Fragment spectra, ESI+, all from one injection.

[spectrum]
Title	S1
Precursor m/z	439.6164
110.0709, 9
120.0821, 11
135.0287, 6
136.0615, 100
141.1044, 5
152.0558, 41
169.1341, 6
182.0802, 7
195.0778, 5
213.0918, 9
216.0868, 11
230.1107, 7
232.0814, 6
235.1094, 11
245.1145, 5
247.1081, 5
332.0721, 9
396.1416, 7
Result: Low-mass fragments fit 169.1341 C9H17N2O+, 110.0709 C5H8N3+. Eluted at 2.5 min.

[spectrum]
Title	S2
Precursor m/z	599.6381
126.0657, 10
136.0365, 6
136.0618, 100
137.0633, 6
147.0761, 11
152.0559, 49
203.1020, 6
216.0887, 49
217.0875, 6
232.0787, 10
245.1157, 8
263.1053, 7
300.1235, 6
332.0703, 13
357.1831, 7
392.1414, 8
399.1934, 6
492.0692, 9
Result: Low-mass fragments fit 147.0761 C5H11N2O3+, 126.0657 C5H8N3O+. Eluted at 2.6 min.

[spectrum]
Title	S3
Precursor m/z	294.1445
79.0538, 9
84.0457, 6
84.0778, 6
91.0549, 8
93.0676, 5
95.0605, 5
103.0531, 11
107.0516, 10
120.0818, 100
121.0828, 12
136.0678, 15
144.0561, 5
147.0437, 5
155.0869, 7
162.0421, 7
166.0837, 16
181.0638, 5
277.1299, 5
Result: Ion formula C14H20N3O4+; adduct and structure open. This scan alone may not settle the call. Eluted at 2.7 min.

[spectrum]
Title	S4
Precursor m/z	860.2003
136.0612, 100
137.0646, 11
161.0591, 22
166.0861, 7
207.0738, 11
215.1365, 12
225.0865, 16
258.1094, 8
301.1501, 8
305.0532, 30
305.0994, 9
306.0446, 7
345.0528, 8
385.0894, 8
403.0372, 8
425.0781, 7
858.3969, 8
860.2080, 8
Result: Tentatively Cc1cn(C2CC(O)C(COP(=O)(O)OC3CC(n4cc(C)c(=O)[nH]c4=O)OC3COP(=O)(O)OC3CC(n4cnc5c(N)ncnc54)OC3CO)O2)c(=O)[nH]c1=O or a related isomer (C30H39N9O17P2, [M+H]+). Eluted at 2.7 min.
Chance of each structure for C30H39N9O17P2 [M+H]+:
34% Cc1cn(C2CC(O)C(COP(=O)(O)OC3CC(n4cc(C)c(=O)[nH]c4=O)OC3COP(=O)(O)OC3CC(n4cnc5c(N)ncnc54)OC3CO)O2)c(=O)[nH]c1=O
10% Cc1cn(C2CC(O)C(COP(=O)(O)OC3CC(n4cnc5c(N)ncnc54)OC3COP(=O)(O)OC3CC(n4cc(C)c(=O)[nH]c4=O)OC3CO)O2)c(=O)[nH]c1=O
10% Cc1cn(C2CC(OP(=O)(O)OCC3OC(n4cc(C)c(=O)[nH]c4=O)CC3OP(=O)(O)OCC3OC(n4cnc5c(N)ncnc54)CC3O)C(CO)O2)c(=O)[nH]c1=O
8% Cc1cn(C2CC(O)C(COP(=O)(O)OC3CC(n4cnc5cnc(N)nc54)OC3COP(=O)(O)OC3CC(n4cc(C)c(=O)[nH]c4=O)OC3CO)O2)c(=O)[nH]c1=O
38% not listed

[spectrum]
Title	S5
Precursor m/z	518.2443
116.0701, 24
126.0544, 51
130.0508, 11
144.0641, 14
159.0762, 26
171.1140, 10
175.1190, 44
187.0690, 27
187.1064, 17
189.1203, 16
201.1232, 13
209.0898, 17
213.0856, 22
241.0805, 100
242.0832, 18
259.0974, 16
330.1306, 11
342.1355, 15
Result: Low-mass fragments fit 159.0762 C6H11N2O3+, 116.0701 C5H10NO2+. Eluted at 2.9 min.

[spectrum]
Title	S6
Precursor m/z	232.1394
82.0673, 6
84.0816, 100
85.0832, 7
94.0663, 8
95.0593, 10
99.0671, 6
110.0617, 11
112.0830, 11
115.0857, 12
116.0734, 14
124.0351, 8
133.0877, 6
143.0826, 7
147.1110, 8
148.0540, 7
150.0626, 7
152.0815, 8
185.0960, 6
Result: Low-mass fragments fit 84.0816 C5H10N+. Often a marker: 84.0816 (lysine or pipecolate immonium); isomers are possible. Eluted at 3.4 min.

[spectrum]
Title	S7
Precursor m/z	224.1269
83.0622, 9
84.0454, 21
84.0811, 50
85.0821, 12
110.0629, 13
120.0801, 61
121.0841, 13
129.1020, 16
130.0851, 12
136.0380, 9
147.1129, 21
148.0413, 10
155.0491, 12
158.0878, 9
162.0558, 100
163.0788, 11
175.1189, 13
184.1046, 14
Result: Ion formula probably C12H18NO3+. The call may need more than this one scan. Eluted at 3.5 min.
Fragment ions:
162.0558 = C9H8NO2+ (C3H10O lost)
120.0801 = C8H10N+
84.0811 = C5H10N+

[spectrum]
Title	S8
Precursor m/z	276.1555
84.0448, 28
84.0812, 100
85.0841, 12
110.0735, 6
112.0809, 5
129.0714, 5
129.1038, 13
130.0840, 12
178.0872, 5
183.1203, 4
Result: Likely formula C11H21N3O5 ([M+H]+, ion C11H22N3O5+). Likely class: Carboxylic acids and derivatives. Eluted at 3.5 min.
Fragment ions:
178.0872 = C10H12NO2+ (CH10N2O3 lost)
84.0812 = C5H10N+
84.0448 = C4H6NO+
Chance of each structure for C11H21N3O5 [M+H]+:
24% NC(CCCCNC(=O)CCC(N)C(=O)O)C(=O)O
23% gamma-Glutamyllysine, NCCCCC(NC(=O)CCC(N)C(=O)O)C(=O)O
10% lysylglutamic acid, NCCCCC(N)C(=O)NC(CCC(=O)O)C(=O)O
5% H-Glu-Lys-OH, NCCCCC(NC(=O)C(N)CCC(=O)O)C(=O)O
38% not listed

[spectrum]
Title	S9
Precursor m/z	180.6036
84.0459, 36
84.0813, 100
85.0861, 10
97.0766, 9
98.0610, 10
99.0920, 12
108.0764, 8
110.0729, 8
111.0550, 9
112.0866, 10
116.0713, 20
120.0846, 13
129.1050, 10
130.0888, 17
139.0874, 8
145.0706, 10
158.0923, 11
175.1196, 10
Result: No annotation. Eluted at 3.5 min.

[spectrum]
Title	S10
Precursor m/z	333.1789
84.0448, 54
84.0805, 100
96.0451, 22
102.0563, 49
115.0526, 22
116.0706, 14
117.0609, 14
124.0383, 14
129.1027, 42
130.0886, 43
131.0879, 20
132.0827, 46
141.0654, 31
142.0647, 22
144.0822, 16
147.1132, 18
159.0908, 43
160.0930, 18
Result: Low-mass fragments fit 142.0647 C10H8N+, 141.0654 C6H9N2O2+, 129.1027 C6H13N2O+, 116.0706 C5H10NO2+, 96.0451 C5H6NO+, 84.0805 C5H10N+, 84.0448 C4H6NO+. Often a marker: 84.0805 (lysine or pipecolate immonium), 84.0448 (glutamate or glutamine fragment); isomers are possible. Eluted at 3.5 min.

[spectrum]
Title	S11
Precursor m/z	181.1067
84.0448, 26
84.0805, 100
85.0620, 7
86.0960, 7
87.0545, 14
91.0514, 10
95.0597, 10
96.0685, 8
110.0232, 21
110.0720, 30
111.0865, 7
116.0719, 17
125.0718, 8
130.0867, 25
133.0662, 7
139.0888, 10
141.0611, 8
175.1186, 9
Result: Low-mass fragments fit 130.0867 C6H12NO2+, 95.0597 C5H7N2+, 87.0545 C3H7N2O+, 86.0960 C5H12N+, 84.0805 C5H10N+, 84.0448 C4H6NO+. Often a marker: 84.0805 (lysine or pipecolate immonium), 84.0448 (glutamate or glutamine fragment); isomers are possible. Eluted at 3.5 min.

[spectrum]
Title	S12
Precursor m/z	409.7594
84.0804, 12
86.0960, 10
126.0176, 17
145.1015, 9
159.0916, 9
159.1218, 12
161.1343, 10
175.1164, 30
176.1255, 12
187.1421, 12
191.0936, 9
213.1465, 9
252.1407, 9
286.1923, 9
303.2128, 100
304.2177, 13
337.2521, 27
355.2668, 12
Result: Low-mass fragments fit 159.0916 C10H11N2+, 145.1015 C11H13+, 86.0960 C5H12N+, 84.0804 C5H10N+. Eluted at 4.0 min.

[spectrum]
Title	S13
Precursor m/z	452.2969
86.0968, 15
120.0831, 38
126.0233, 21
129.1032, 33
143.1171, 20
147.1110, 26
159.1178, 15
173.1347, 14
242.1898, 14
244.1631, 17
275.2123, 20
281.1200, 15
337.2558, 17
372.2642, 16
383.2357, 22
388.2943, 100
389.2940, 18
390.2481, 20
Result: Low-mass fragments fit 86.0968 C5H12N+. Eluted at 4.2 min.

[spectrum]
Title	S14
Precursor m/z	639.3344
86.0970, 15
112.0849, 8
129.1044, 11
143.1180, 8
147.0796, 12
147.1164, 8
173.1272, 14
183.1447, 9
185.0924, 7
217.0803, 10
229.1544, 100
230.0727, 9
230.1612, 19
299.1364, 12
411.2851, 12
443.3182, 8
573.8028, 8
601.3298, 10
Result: Low-mass fragments fit 147.1164 C11H15+, 143.1180 C7H15N2O+, 86.0970 C5H12N+. Eluted at 5.3 min.

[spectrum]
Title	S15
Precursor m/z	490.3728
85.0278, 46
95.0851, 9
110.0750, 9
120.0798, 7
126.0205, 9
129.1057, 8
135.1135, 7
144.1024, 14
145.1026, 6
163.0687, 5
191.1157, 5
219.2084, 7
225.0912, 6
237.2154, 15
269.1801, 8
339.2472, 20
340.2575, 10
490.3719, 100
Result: Ion formula probably C26H52NO7+. Eluted at 5.5 min.

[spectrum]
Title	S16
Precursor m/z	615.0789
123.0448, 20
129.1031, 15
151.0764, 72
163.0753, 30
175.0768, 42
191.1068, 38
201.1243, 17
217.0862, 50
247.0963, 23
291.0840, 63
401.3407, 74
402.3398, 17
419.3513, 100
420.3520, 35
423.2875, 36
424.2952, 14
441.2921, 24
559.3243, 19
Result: Low-mass fragments fit 129.1031 C6H13N2O+, 123.0448 C7H7O2+. Eluted at 6.6 min.

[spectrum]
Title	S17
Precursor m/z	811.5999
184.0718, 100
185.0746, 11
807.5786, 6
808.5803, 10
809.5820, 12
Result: Ion formula probably C46H85NO8P+. What was isolated is the M+1 isotope of that ion. Eluted at 9.8 min.

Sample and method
Organism: Mus musculus
Acquired on: maXis
Preparation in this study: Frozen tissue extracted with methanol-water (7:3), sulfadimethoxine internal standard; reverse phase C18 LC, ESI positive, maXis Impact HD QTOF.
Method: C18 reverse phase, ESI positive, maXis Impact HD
Material: jejunum
Background: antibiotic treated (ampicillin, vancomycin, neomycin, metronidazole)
Treatment: gavage of Taurocholic acid
Extract: methanol-water (7:3)
Health: healthy
Data set: Antibiotic Mice All Tissue
MassIVE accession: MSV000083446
